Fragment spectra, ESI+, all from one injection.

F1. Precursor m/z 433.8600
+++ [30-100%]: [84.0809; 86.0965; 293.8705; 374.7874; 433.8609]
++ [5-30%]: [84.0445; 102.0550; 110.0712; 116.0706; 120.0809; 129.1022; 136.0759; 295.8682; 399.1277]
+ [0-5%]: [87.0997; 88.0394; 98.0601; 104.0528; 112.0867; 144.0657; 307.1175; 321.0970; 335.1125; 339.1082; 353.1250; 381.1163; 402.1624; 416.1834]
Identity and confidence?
Precursor loses C3H9N to 374.7874. Low-mass fragments fit 136.0759 C8H10NO+, 129.1022 C6H13N2O+, 120.0809 C8H10N+, 116.0706 C5H10NO2+, 110.0712 C5H8N3+, 102.0550 C4H8NO2+, 86.0965 C5H12N+, 84.0809 C5H10N+, 84.0445 C4H6NO+. Commonly read as 120.0809 (phenylalanine immonium), 110.0712 (histidine immonium), 86.0965 (leucine or isoleucine immonium), though other structures fit. tR 4.2 min.

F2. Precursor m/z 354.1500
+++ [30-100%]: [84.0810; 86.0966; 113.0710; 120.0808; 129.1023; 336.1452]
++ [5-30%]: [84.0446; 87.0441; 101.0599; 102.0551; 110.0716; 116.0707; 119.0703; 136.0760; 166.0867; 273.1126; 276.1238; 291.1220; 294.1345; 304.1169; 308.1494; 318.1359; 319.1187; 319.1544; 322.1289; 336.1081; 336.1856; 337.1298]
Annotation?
Low-mass fragments fit 166.0867 C9H12NO2+, 136.0760 C8H10NO+, 129.1023 C6H13N2O+, 120.0808 C8H10N+, 119.0703 C5H11O3+, 116.0707 C5H10NO2+, 113.0710 C5H9N2O+, 110.0716 C5H8N3+, 102.0551 C4H8NO2+, 101.0599 C5H9O2+, 87.0441 C4H7O2+, 86.0966 C5H12N+, 84.0810 C5H10N+, 84.0446 C4H6NO+. Commonly read as 136.0760 (tyrosine immonium), 120.0808 (phenylalanine immonium), 86.0966 (leucine or isoleucine immonium), though other structures fit. tR 4.2 min.

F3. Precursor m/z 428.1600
+++ [30-100%]: [182.0497 [C6H8N5S+]; 248.0965 [C11H14N5S+]; 266.1070 [C11H16N5OS+]]
++ [5-30%]: [84.0445 [C4H6NO+]; 84.0809 [C5H10N+]; 85.0286 [C4H5O2+]; 86.0966 [C5H12N+]; 110.0712 [C5H8N3+]; 116.0707 [C5H10NO2+]; 120.0808 [C8H10N+]; 127.0395 [C6H7O3+]; 129.1023 [C6H13N2O+]; 231.0697 [C11H11N4S+]; 329.1375; 375.1454; 393.1081; 393.1526; 428.1560 [C17H26N5O6S+ (precursor)]]
+ [0-5%]: [101.0600 [C5H9O2+]; 136.0761 [C8H10NO+]; 143.1183; 155.0339; 169.0493; 347.1104; 347.1483; 365.1201; 375.1016; 411.1196]
Annotation?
Ion C17H26N5O6S+, likely [M+H]+ of C17H25N5O6S; structure open. tR 4.3 min.
Ranked candidates for C17H25N5O6S [M+H]+: 17% CSc1nc(NCC=C(C)COC2OC(CO)C(O)C(O)C2O)c2[nH]cnc2n1 (in silico) | 83% other

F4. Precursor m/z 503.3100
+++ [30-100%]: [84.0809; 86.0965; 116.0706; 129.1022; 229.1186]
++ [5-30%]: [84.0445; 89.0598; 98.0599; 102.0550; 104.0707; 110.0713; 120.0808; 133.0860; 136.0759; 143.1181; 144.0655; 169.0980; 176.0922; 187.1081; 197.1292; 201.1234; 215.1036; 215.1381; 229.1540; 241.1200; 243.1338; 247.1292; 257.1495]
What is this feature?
Low-mass fragments fit 144.0655 C6H10NO3+, 143.1181 C7H15N2O+, 136.0759 C8H10NO+, 133.0860 C6H13O3+, 129.1022 C6H13N2O+, 120.0808 C8H10N+, 116.0706 C5H10NO2+, 110.0713 C5H8N3+, 104.0707 C4H10NO2+, 102.0550 C4H8NO2+, 98.0599 C5H8NO+, 89.0598 C4H9O2+, 86.0965 C5H12N+, 84.0809 C5H10N+, 84.0445 C4H6NO+. Commonly read as 136.0759 (tyrosine immonium), 120.0808 (phenylalanine immonium), 89.0598 (polyethylene glycol unit), though other structures fit. tR 4.3 min.

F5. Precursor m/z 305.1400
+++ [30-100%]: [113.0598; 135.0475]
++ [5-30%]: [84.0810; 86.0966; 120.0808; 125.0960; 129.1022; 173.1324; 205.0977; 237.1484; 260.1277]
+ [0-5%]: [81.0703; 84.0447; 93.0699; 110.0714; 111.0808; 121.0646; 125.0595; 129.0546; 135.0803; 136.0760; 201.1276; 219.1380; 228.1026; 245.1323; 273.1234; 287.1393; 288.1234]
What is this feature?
Low-mass fragments fit 173.1324 C13H17+, 125.0960 C8H13O+, 120.0808 C8H10N+, 113.0598 C6H9O2+, 86.0966 C5H12N+, 84.0810 C5H10N+. tR 4.2 min.

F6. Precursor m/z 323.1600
+++ [30-100%]: [120.0808 [C8H10N+]; 144.0656 [C6H10NO3+]; 176.0918 [C7H14NO4+]]
++ [5-30%]: [84.0445 [C4H6NO+]; 84.0809 [C5H10N+]; 86.0966 [C5H12N+]; 116.0706 [C5H10NO2+]; 129.1023 [C6H13N2O+]; 158.0813 [C7H12NO3+]; 159.0653 [C7H11O4+]; 186.0911 [C12H12NO+]; 263.0841; 263.1396 [C14H19N2O3+ (loss of C2H4O2)]; 291.1334 [C15H19N2O4+ (loss of CH4O)]; 323.1590 [C16H23N2O5+ (precursor)]]
+ [0-5%]: [98.0600; 103.0542; 110.0714; 136.0757; 171.1164; 176.9495; 180.1019; 189.0913; 203.1066; 291.0926; 305.1441]
Identity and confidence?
[M+H]+ of C16H22N2O5; probably COC(=O)CCC(NC(=O)C(N)Cc1ccccc1)C(=O)OC or a near isomer. Likely class: Carboxylic acids and derivatives. tR 4.2 min.
Ranked candidates for C16H22N2O5 [M+H]+: 71% COC(=O)CCC(NC(=O)C(N)Cc1ccccc1)C(=O)OC | 29% other

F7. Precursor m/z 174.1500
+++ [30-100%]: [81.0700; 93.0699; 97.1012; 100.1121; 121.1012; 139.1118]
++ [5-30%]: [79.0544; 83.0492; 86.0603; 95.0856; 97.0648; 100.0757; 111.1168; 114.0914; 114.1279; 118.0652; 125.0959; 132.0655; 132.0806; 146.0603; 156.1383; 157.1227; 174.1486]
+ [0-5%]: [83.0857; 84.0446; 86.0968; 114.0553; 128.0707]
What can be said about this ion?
Precursor loses H2O + NH3 to 139.1118. Low-mass fragments fit 157.1227 C9H17O2+, 156.1383 C9H18NO+, 114.1279 C7H16N+, 114.0914 C6H12NO+, 111.1168 C8H15+, 100.1121 C6H14N+, 100.0757 C5H10NO+, 97.1012 C7H13+, 86.0603 C4H8NO+. tR 4.1 min.

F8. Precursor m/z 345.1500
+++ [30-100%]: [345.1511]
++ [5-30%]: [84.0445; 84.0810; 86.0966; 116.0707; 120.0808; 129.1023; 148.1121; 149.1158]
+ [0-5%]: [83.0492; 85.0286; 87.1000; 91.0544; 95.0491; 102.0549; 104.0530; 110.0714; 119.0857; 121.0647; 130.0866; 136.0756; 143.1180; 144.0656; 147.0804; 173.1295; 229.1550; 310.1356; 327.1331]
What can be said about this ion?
Low-mass fragments fit 144.0656 C6H10NO3+, 143.1180 C7H15N2O+, 136.0756 C8H10NO+, 130.0866 C6H12NO2+, 129.1023 C6H13N2O+, 121.0647 C8H9O+, 120.0808 C8H10N+, 119.0857 C9H11+, 116.0707 C5H10NO2+, 110.0714 C5H8N3+, 102.0549 C4H8NO2+, 95.0491 C6H7O+, 91.0544 C7H7+, 86.0966 C5H12N+, 85.0286 C4H5O2+, 84.0810 C5H10N+, 84.0445 C4H6NO+, 83.0492 C5H7O+. Commonly read as 120.0808 (phenylalanine immonium), 86.0966 (leucine or isoleucine immonium), 84.0810 (lysine or pipecolate immonium), though other structures fit. tR 4.2 min.

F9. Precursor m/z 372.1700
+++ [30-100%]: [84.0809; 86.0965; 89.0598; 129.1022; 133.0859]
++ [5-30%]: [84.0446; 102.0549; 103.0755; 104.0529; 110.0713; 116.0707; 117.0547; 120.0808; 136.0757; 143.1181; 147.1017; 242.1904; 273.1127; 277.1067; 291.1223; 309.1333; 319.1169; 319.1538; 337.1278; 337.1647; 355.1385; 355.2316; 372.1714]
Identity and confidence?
Reads as calcium adduct ion (CaC16H30NO6+). A better scan would help confirm this. tR 4.3 min.

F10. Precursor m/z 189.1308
+++ [30-100%]: [99.0805 [C6H11O+ (loss of C4H10S)]; 127.1118 [C8H15O+ (loss of C2H6S)]; 189.1305 [C10H21OS+ (precursor)]]
+ [0-5%]: [81.0700; 97.1013; 109.1011]
Annotation?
Ion C10H21OS+, likely [M]+ of C10H21OS; structure open. tR 4.1 min.
Ranked candidates for C10H21OS [M]+: 15% CCCCCC(=O)CC[S+](C)C (in silico) | 85% other

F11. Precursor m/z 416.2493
+++ [30-100%]: [89.0597 [C4H9O2+]; 117.0546 [C5H9O3+]]
++ [5-30%]: [133.0859 [C6H13O3+]; 161.0809 [C7H13O4+]; 177.1122 [C8H17O4+]; 399.2224 [C17H35O10+ (loss of NH3)]]
+ [0-5%]: [86.0965; 87.0441]
Which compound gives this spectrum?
[M+NH4]+ of C17H34O10; a weak lead is COC(=O)COCCOCCOCCOCCOCCOCCOCCO or something close to it. tR 4.3 min.
Ranked candidates for C17H34O10 [M+NH4]+: 38% COC(=O)COCCOCCOCCOCCOCCOCCOCCO | 62% other

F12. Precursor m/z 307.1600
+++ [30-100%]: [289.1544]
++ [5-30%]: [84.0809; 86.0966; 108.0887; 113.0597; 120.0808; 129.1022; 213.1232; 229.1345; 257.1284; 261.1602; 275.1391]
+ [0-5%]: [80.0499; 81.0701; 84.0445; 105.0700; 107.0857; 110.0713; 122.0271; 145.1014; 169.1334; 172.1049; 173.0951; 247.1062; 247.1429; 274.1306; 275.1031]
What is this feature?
Low-mass fragments fit 129.1022 C6H13N2O+, 120.0808 C8H10N+, 86.0966 C5H12N+, 84.0809 C5H10N+. Commonly read as 86.0966 (leucine or isoleucine immonium), though other structures fit. tR 4.1 min.

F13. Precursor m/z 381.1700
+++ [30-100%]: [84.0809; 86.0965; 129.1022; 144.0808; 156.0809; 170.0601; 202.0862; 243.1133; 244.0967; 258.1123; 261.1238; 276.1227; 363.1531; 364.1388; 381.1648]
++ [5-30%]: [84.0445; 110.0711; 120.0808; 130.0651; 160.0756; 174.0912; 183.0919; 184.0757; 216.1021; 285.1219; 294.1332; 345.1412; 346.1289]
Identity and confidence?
Reads as calcium adduct ion (CaC17H29N2O5+). tR 4.1 min.

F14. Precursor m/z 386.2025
+++ [30-100%]: [103.0390 [C4H7O3+]; 117.0547 [C5H9O3+]]
++ [5-30%]: [84.0809; 86.0965; 89.0598 [C4H9O2+]; 99.0441 [C5H7O2+]; 103.0754 [C5H11O2+]; 120.0808; 127.0754 [C7H11O2+]; 129.1022; 130.0862; 133.0860 [C6H13O3+]; 161.0810 [C7H13O4+]; 351.1435]
+ [0-5%]: [84.0445; 87.0442 [C4H7O2+]; 110.0714; 116.0706; 136.0756; 147.0652 [C6H11O4+]; 157.0863; 249.1335; 305.1013; 305.1373; 333.1318; 351.1059; 351.1999; 369.1132]
What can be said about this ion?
Best ion formula, uncertain: C15H32NO10+. tR 4.2 min.

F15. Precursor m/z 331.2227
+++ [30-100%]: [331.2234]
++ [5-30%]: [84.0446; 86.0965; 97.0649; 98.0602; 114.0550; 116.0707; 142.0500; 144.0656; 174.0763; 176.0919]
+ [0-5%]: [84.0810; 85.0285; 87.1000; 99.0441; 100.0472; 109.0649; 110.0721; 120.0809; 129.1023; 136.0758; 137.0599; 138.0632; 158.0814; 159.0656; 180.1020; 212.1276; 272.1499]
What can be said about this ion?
Low-mass fragments fit 174.0763 C7H12NO4+, 158.0814 C7H12NO3+, 144.0656 C6H10NO3+, 142.0500 C6H8NO3+, 129.1023 C6H13N2O+, 120.0809 C8H10N+, 116.0707 C5H10NO2+, 114.0550 C5H8NO2+, 109.0649 C7H9O+, 99.0441 C5H7O2+, 98.0602 C5H8NO+, 97.0649 C6H9O+, 86.0965 C5H12N+, 85.0285 C4H5O2+, 84.0810 C5H10N+, 84.0446 C4H6NO+. Commonly read as 120.0809 (phenylalanine immonium), 86.0965 (leucine or isoleucine immonium), 84.0810 (lysine or pipecolate immonium), though other structures fit. tR 4.3 min.

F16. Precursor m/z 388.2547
+++ [30-100%]: [86.0966; 120.0808; 176.0919 [C7H14NO4+]; 185.1650]
++ [5-30%]: [84.0445; 84.0810; 87.0442 [C4H7O2+]; 87.0999; 110.0714; 116.0707; 129.1023; 144.0657; 158.0810 [C7H12NO3+]; 213.1595; 261.1126; 275.0920; 289.1071; 293.1023; 307.1180; 317.1382; 325.1278; 335.1120; 335.1492; 339.1073; 353.1229; 353.1604; 371.1308; 388.2501 [C16H38NO9+ (precursor)]]
Best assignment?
The ion is C16H38NO9+. A better scan would help confirm this. tR 4.3 min.

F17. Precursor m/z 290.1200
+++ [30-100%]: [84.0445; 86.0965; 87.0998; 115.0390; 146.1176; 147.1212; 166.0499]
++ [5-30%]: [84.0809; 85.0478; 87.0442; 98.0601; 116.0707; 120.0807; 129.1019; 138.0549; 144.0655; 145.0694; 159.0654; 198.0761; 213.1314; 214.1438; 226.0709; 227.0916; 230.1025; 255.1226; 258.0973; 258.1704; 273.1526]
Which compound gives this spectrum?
Low-mass fragments fit 146.1176 C7H16NO2+, 138.0549 C7H8NO2+, 120.0807 C8H10N+, 116.0707 C5H10NO2+, 98.0601 C5H8NO+, 87.0442 C4H7O2+, 86.0965 C5H12N+, 84.0809 C5H10N+, 84.0445 C4H6NO+. Commonly read as 120.0807 (phenylalanine immonium), 86.0965 (leucine or isoleucine immonium), 84.0445 (glutamate or glutamine fragment), though other structures fit. tR 4.2 min.

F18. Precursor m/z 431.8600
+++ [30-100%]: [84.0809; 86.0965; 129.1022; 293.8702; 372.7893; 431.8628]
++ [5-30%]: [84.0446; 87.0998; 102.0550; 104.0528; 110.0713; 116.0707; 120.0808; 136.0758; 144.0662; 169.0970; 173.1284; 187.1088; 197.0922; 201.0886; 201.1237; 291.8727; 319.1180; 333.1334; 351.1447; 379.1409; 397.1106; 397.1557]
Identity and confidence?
Low-mass fragments fit 173.1284 C8H17N2O2+, 169.0970 C8H13N2O2+, 136.0758 C8H10NO+, 129.1022 C6H13N2O+, 120.0808 C8H10N+, 116.0707 C5H10NO2+, 110.0713 C5H8N3+, 102.0550 C4H8NO2+, 86.0965 C5H12N+, 84.0809 C5H10N+, 84.0446 C4H6NO+. Commonly read as 120.0808 (phenylalanine immonium), 110.0713 (histidine immonium), 86.0965 (leucine or isoleucine immonium), though other structures fit. tR 4.2 min.

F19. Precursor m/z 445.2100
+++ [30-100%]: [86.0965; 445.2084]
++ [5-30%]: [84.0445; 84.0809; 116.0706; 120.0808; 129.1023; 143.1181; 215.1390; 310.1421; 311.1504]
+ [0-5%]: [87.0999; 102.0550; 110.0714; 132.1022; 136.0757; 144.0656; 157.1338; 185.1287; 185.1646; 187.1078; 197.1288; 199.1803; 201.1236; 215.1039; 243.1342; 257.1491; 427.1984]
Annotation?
Low-mass fragments fit 157.1338 C8H17N2O+, 143.1181 C7H15N2O+, 136.0757 C8H10NO+, 132.1022 C6H14NO2+, 129.1023 C6H13N2O+, 120.0808 C8H10N+, 116.0706 C5H10NO2+, 110.0714 C5H8N3+, 102.0550 C4H8NO2+, 86.0965 C5H12N+, 84.0809 C5H10N+, 84.0445 C4H6NO+. Commonly read as 86.0965 (leucine or isoleucine immonium), 84.0809 (lysine or pipecolate immonium), 84.0445 (glutamate or glutamine fragment), though other structures fit. Formula candidates: C21H34ClN2O6+, score 0.16; C25H30N2NaO4+, score 0.10. tR 4.2 min.

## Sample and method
Source given for the study: environmental samples
Instrument: Q Exactive
Extract: solid-phase extraction (PPL)
Material: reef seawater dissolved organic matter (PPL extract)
Setting: coral reef, Moorea
Study: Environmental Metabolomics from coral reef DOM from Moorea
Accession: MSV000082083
